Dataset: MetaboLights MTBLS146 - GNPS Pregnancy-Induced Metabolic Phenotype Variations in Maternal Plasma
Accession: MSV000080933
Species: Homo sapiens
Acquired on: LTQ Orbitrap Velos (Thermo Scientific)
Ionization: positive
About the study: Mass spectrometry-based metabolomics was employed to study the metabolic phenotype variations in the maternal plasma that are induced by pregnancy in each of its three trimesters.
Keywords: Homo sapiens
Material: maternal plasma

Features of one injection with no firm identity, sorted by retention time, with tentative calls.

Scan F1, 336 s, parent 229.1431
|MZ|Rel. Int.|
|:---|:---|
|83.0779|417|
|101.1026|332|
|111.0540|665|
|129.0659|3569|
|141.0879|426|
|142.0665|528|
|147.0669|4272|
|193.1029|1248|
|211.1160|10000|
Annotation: The ion is C12H21O4+. This scan alone may not settle the call. Much of the strong signal is not assigned to this ion.

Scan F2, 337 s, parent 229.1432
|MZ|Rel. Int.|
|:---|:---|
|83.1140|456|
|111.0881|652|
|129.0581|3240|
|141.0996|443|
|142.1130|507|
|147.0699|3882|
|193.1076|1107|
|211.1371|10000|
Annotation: Best ion formula, uncertain: C12H21O4+. This scan alone may not settle the call. Much of the strong signal is not assigned to this ion.

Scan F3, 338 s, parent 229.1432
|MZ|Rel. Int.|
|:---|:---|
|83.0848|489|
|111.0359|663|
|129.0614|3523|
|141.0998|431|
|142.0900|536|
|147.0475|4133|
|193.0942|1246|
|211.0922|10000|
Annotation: Best ion formula, uncertain: C12H21O4+. This scan alone may not settle the call. Much of the strong signal is not assigned to this ion.

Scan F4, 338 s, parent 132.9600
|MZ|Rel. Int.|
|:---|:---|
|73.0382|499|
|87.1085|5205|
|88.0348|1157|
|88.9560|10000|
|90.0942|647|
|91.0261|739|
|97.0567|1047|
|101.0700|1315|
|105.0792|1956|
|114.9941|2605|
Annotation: Likely inorganic or metal-containing ion. This scan alone may not settle the call. Confidence 0.78.

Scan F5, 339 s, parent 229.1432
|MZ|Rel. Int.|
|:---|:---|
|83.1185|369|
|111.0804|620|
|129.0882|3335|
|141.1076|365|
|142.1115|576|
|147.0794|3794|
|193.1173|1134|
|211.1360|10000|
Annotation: Ion C12H21O4+, likely [M+H]+ of C12H20O4; structure open.

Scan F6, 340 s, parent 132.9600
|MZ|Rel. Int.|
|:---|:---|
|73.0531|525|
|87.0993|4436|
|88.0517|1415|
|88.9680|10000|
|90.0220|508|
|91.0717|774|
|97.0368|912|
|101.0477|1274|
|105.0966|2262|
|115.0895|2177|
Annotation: Likely inorganic or metal-containing ion. This scan alone may not settle the call. Confidence 0.78.

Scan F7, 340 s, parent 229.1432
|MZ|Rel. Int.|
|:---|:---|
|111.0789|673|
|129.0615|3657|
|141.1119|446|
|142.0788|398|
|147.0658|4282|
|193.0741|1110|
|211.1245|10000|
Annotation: The ion is C12H21O4+. This scan alone may not settle the call. Much of the strong signal is not assigned to this ion.

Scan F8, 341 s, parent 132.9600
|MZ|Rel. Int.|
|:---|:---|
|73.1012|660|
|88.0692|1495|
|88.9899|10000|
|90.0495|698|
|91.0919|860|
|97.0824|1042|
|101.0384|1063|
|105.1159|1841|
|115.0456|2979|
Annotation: Likely inorganic or metal-containing ion. This scan alone may not settle the call. Confidence 0.78.

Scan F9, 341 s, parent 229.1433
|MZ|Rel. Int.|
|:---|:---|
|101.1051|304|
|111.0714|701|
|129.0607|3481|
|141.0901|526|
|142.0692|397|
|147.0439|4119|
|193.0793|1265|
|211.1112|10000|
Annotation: Best ion formula, uncertain: C12H21O4+. This scan alone may not settle the call. Much of the strong signal is not assigned to this ion.

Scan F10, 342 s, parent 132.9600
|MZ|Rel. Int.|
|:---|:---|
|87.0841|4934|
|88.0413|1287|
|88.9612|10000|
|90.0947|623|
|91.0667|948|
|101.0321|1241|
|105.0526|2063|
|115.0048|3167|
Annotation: Likely inorganic or metal-containing ion. This scan alone may not settle the call. Confidence 0.78.

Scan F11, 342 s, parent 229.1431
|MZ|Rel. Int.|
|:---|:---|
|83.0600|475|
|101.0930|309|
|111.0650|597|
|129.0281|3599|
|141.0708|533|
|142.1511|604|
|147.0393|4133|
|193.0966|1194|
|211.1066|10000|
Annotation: Best ion formula, uncertain: C12H21O4+. This scan alone may not settle the call. Much of the strong signal is not assigned to this ion.

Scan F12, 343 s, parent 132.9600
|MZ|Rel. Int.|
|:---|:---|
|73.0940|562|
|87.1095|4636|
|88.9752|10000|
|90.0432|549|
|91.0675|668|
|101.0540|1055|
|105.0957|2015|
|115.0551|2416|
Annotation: Likely inorganic or metal-containing ion. This scan alone may not settle the call. Confidence 0.78.

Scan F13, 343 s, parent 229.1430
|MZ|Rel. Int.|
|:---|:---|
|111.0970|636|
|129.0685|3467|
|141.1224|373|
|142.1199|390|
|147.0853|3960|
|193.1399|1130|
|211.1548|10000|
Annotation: Best ion formula, uncertain: C12H21O4+. This scan alone may not settle the call. Much of the strong signal is not assigned to this ion.

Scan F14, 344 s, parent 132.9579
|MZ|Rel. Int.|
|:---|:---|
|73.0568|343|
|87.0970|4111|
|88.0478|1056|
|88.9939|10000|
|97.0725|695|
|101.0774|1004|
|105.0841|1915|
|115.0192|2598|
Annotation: Likely inorganic or metal-containing ion. This scan alone may not settle the call. Confidence 0.69.

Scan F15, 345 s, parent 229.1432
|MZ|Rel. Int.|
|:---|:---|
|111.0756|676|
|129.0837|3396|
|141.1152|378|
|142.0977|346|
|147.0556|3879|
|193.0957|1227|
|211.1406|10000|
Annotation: Best ion formula, uncertain: C12H21O4+. This scan alone may not settle the call. Much of the strong signal is not assigned to this ion.

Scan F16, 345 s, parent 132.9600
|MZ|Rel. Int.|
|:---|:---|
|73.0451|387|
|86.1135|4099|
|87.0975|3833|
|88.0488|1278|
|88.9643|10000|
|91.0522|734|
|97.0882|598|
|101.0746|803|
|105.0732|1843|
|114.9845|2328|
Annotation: Likely inorganic or metal-containing ion. This scan alone may not settle the call. Confidence 0.78.

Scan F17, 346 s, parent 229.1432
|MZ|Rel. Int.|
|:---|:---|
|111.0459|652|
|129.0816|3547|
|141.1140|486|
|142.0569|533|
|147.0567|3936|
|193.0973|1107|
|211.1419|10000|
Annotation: Best ion formula, uncertain: C12H21O4+. This scan alone may not settle the call. Much of the strong signal is not assigned to this ion.

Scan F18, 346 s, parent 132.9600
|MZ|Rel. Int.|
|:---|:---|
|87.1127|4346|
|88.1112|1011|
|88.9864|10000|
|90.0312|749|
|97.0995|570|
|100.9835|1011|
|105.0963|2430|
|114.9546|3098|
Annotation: Likely inorganic or metal-containing ion. This scan alone may not settle the call. Confidence 0.78.

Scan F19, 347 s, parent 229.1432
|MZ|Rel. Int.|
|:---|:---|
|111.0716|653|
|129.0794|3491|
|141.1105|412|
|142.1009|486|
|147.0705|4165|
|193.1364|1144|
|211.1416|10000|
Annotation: Best ion formula, uncertain: C12H21O4+. This scan alone may not settle the call. Much of the strong signal is not assigned to this ion.

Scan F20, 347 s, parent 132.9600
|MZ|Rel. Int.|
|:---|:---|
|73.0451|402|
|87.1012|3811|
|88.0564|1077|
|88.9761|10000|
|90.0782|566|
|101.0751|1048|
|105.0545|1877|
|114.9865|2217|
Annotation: Likely inorganic or metal-containing ion. This scan alone may not settle the call. Confidence 0.78.

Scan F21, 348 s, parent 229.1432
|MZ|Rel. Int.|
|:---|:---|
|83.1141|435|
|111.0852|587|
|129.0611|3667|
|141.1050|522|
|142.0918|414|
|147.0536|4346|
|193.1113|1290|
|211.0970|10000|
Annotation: The ion is C12H21O4+. This scan alone may not settle the call. Much of the strong signal is not assigned to this ion.

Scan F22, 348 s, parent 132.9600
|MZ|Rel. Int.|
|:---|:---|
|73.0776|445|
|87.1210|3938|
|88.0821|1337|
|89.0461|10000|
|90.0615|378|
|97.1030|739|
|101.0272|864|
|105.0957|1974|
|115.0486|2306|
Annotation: Likely inorganic or metal-containing ion. This scan alone may not settle the call. Confidence 0.78.

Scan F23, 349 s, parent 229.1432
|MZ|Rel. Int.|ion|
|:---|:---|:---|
|83.1113|439||
|111.0797|680|C7H11O+|
|129.0938|3691||
|141.1154|462||
|142.1078|379||
|147.1032|4365|C7H15O3+|
|193.0850|1243||
|211.1316|10000|C12H19O3+|
|211.7516|332||
Annotation: The ion is C12H21O4+. This scan alone may not settle the call. Confidence 0.90.

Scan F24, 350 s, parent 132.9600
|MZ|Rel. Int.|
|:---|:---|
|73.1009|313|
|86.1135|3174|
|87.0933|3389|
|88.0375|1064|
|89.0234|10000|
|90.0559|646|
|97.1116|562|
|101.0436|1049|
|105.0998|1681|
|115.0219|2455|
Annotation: Likely inorganic or metal-containing ion. This scan alone may not settle the call. Confidence 0.78.

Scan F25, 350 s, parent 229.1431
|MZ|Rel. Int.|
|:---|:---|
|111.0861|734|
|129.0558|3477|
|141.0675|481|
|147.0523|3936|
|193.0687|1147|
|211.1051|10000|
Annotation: Best ion formula, uncertain: C12H21O4+. This scan alone may not settle the call. Much of the strong signal is not assigned to this ion.
